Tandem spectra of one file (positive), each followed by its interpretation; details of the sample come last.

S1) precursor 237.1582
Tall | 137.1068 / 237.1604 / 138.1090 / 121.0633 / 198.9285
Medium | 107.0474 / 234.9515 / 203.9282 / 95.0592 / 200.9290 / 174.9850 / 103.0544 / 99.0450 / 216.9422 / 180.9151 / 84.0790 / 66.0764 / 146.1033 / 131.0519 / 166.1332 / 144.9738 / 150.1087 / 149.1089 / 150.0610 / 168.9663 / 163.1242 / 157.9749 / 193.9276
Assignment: Best ion formula, uncertain: C13H21N2O2+. This scan alone may not settle the call. Some main peaks are unassigned, so the spectrum may be mixed. RT = 0.8 min

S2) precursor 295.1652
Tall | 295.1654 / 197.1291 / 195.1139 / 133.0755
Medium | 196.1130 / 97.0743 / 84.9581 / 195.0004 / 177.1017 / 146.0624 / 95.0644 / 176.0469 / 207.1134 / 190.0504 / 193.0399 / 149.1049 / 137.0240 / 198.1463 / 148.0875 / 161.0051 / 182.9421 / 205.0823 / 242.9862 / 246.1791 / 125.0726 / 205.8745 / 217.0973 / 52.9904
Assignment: Best ion formula, uncertain: C15H23N2O4+. This scan alone may not settle the call. RT = 2.3 min

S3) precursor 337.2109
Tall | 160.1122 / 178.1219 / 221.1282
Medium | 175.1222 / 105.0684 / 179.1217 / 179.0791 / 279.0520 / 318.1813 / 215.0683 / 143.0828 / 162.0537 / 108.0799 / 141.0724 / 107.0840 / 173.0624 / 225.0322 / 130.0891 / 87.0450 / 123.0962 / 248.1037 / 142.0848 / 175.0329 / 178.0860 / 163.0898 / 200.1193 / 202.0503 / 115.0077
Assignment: Fragments with one fitting formula: 160.1122 C11H14N+, 87.0450 C4H7O2+. Candidate ion formulas, none certain: C18H29N2O4+ (46% of fragment height). RT = 3.1 min

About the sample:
Organism: Mus musculus
Instrument: maXis
Sample: treatment: drinking water only (control); material: feces; time: day after treatment: d10; method: C18 reverse phase, positive ESI LC-MS/MS; treatment stage: Post-treatment
MassIVE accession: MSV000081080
